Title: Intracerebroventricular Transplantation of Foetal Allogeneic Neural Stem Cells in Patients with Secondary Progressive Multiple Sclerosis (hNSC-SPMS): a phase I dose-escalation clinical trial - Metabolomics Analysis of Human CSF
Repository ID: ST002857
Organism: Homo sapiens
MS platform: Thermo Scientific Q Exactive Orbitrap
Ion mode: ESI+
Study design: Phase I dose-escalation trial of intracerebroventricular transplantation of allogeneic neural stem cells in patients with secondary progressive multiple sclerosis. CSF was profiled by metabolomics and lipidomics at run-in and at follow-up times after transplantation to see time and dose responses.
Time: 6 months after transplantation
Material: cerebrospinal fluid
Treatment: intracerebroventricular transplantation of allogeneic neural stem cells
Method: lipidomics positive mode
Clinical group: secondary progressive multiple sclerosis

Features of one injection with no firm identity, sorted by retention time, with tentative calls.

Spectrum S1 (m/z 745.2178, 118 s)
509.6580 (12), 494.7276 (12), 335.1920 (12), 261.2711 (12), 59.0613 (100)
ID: Formula candidates: C26H42N4O19P+, score 0.24.

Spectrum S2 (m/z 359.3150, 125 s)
341.3073 (16, C21H41O3+), 301.0584 (46), 299.0616 (100), 289.0044 (18), 281.0534 (9), 123.1167 (11, C9H15+), 109.1017 (24, C8H13+), 97.1015 (12, C7H13+), 95.0859 (26, C7H11+), 93.0547 (8, C3H9O3+), 91.0578 (34), 85.1019 (29, C6H13+), 83.0861 (15, C6H11+), 81.0704 (14, C6H9+), 73.0475 (9), 71.0863 (37, C5H11+), 67.0550 (12, C5H7+), 57.0708 (42, C4H9+)
ID: Composition C21H43O4+; not identified further. Likely class: Glycerolipids. (p = 0.99)

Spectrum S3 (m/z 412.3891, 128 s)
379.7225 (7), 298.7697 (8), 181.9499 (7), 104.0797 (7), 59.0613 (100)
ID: Formula candidates: C24H50N3O2+, score 0.24.

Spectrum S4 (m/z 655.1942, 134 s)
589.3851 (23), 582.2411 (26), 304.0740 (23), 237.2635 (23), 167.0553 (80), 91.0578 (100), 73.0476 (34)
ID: Likely siloxane background ion. (p = 0.95)

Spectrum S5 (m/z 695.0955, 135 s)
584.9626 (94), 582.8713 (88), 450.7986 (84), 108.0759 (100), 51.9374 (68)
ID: Likely inorganic or metal-containing ion. (p = 0.65)

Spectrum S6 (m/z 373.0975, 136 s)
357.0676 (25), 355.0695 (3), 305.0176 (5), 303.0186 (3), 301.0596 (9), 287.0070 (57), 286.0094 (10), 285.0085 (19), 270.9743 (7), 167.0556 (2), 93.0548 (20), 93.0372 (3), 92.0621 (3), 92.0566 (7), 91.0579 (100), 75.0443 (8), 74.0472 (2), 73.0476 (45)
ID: Likely siloxane background ion. (p = 0.95)

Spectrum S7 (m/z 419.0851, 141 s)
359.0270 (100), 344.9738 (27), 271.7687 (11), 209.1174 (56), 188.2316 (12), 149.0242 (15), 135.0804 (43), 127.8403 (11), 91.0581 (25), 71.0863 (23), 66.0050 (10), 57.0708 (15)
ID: Formula candidates: C12H20N4NaO9S+, score 0.33; C18H19N4O4S2+, score 0.21. The spectrum may be mixed.

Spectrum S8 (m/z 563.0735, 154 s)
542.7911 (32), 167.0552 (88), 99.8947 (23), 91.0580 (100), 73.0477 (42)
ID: Likely siloxane background ion. A better scan would help confirm this. (p = 0.93)

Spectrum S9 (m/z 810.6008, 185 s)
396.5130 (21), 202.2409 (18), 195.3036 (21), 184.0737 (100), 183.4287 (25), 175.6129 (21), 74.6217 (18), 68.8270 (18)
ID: Tentative composition C46H85NO8P+. A better scan would help confirm this. Some main peaks are unassigned, so the spectrum may be mixed.

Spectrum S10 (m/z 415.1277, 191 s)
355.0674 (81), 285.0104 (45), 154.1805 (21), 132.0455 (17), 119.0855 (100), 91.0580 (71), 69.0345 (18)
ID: Likely siloxane background ion. (p = 0.95)

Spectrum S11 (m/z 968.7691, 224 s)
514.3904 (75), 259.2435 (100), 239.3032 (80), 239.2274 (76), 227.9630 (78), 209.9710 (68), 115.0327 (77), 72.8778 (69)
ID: Tentative composition C63H102NO6+. Some main peaks are unassigned, so the spectrum may be mixed.

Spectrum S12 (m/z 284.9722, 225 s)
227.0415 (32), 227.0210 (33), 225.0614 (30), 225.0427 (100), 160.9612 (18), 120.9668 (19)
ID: Likely siloxane background ion. (p = 0.95) The spectrum may be mixed.

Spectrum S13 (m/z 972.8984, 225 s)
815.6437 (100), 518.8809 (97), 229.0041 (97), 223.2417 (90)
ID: Tentative composition C62H118NO6+. A better scan would help confirm this. Some main peaks are unassigned, so the spectrum may be mixed.

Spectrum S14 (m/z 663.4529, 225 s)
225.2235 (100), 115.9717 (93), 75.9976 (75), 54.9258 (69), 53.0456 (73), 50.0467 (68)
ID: Tentative composition C42H64O4P+. A better scan would help confirm this. Some main peaks are unassigned, so the spectrum may be mixed.

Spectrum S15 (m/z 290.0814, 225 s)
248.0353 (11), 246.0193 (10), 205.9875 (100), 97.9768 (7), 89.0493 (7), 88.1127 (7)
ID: Precursor loses C3H6 to 248.0353.

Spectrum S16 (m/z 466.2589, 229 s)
428.2293 (10), 311.2901 (9), 277.2329 (8), 276.7523 (9), 261.7448 (8), 209.1171 (22, C12H17O3+), 191.1066 (100, C12H15O2+), 175.9189 (8), 163.0335 (7), 135.0804 (26, C9H11O+), 95.9556 (7), 94.8756 (8), 91.0546 (14, C7H7+), 76.0204 (9), 53.0574 (6)
ID: Tentative composition C28H36NO5+. A better scan would help confirm this. (p = 0.85)

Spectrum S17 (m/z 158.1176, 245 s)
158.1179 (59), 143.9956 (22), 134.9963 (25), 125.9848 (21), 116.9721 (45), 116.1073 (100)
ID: Composition C8H16NO2+; not identified further. The spectrum may be mixed.

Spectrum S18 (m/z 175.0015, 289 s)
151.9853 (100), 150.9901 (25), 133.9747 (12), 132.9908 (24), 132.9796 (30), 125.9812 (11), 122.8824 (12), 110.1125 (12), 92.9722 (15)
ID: Likely inorganic or metal-containing ion. (p = 0.80)

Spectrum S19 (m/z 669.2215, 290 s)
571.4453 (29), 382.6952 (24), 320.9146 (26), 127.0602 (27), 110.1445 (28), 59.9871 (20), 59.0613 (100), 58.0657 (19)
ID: Unassigned.

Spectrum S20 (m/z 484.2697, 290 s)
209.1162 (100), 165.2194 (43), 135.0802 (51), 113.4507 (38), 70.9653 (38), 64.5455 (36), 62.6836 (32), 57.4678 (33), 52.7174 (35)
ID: Tentative composition C28H38NO6+. Another ion of the same compound would help confirm this. Some main peaks are unassigned, so the spectrum may be mixed.

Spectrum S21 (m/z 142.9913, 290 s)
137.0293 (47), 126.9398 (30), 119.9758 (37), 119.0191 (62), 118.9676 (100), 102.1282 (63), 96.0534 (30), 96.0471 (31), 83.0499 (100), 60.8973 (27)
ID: Probably not a sample metabolite as such: copper adduct ion, CuC6H8+. (p = 0.79) The spectrum may be mixed.
